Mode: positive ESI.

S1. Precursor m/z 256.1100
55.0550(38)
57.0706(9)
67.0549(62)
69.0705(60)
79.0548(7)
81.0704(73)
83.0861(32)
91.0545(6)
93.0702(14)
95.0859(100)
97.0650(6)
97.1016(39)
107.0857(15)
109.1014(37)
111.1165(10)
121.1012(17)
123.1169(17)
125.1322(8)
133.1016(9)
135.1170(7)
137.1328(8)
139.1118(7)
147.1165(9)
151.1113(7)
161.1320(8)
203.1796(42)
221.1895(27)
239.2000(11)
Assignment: Low-mass fragments fit 147.1165 C11H15+, 139.1118 C9H15O+, 137.1328 C10H17+, 135.1170 C10H15+, 133.1016 C10H13+, 125.1322 C9H17+, 123.1169 C9H15+, 121.1012 C9H13+, 111.1165 C8H15+, 109.1014 C8H13+, 107.0857 C8H11+, 97.1016 C7H13+, 97.0650 C6H9O+, 95.0859 C7H11+, 93.0702 C7H9+, 91.0545 C7H7+, 83.0861 C6H11+, 81.0704 C6H9+, 79.0548 C6H7+. No confident formula. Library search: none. RT 503 s.

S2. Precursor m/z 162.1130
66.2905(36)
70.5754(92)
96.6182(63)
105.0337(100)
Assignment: Best ion formula, uncertain: C7H16NO3+. A better scan would help confirm this. RT 610 s.

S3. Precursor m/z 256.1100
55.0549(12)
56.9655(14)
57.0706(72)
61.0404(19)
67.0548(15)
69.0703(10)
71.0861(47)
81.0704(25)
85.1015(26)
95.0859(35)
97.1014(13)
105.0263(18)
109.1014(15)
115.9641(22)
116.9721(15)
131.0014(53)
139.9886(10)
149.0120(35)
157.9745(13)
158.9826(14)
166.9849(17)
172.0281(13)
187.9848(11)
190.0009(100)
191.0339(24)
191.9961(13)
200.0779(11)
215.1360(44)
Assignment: Low-mass fragments fit 109.1014 C8H13+, 97.1014 C7H13+, 95.0859 C7H11+, 85.1015 C6H13+, 81.0704 C6H9+, 69.0703 C5H9+. No confident formula. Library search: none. RT 478 s.

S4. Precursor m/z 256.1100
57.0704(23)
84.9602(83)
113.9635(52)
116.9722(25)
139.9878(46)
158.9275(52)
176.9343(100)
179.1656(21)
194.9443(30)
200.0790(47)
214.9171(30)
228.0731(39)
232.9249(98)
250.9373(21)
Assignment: Likely inorganic or metal-containing ion. A better scan would help confirm this. Confidence 0.78. RT 729 s.

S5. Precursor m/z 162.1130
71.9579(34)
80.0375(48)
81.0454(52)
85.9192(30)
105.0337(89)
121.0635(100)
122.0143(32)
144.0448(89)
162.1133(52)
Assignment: Best ion formula, uncertain: C7H16NO3+. A better scan would help confirm this. RT 609 s.

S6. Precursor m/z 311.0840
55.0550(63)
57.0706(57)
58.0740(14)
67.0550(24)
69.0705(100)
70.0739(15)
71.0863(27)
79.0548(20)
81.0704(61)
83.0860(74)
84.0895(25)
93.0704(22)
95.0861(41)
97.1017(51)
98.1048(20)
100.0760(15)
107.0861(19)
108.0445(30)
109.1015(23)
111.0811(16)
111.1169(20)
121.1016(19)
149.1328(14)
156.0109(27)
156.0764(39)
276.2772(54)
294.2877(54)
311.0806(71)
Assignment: Low-mass fragments fit 109.1015 C8H13+, 108.0445 C6H6NO+, 107.0861 C8H11+, 100.0760 C5H10NO+, 97.1017 C7H13+, 95.0861 C7H11+, 93.0704 C7H9+, 83.0860 C6H11+, 81.0704 C6H9+, 79.0548 C6H7+. No confident formula. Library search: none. RT 520 s.

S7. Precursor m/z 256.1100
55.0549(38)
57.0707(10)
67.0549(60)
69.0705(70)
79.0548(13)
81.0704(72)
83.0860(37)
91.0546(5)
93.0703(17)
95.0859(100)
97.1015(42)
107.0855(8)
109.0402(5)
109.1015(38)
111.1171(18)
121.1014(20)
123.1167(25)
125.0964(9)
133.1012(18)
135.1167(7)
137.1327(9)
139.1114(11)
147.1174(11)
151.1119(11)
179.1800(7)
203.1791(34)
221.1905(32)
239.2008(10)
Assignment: Low-mass fragments fit 151.1119 C10H15O+, 147.1174 C11H15+, 137.1327 C10H17+, 135.1167 C10H15+, 133.1012 C10H13+, 125.0964 C8H13O+, 123.1167 C9H15+, 121.1014 C9H13+, 111.1171 C8H15+, 109.1015 C8H13+, 107.0855 C8H11+, 97.1015 C7H13+, 95.0859 C7H11+, 93.0703 C7H9+, 91.0546 C7H7+, 83.0860 C6H11+, 81.0704 C6H9+. No confident formula. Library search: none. RT 537 s.

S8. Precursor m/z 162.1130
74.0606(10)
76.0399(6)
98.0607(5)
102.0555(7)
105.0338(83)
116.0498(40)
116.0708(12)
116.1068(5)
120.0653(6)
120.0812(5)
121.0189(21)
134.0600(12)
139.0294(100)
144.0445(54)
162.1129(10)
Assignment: Best ion formula, uncertain: C7H16NO3+. RT 347 s.

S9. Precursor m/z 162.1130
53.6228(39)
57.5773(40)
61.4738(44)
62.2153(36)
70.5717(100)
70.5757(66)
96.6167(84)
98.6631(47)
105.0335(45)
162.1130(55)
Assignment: Best ion formula, uncertain: C7H16NO3+. A better scan would help confirm this. RT 618 s.

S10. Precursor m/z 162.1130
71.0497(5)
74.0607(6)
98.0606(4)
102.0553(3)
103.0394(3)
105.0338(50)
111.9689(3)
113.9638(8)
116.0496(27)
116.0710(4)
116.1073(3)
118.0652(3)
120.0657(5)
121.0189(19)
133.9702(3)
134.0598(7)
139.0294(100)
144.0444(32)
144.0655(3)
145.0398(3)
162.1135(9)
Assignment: Best ion formula, uncertain: C7H16NO3+. RT 734 s.

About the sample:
Source given for the study: chemicals
Acquired on: Q Exactive Plus
Material: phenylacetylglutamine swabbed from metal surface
Dose: 10 uM
Treatment: wipe 5 sec, swab rinsed
Data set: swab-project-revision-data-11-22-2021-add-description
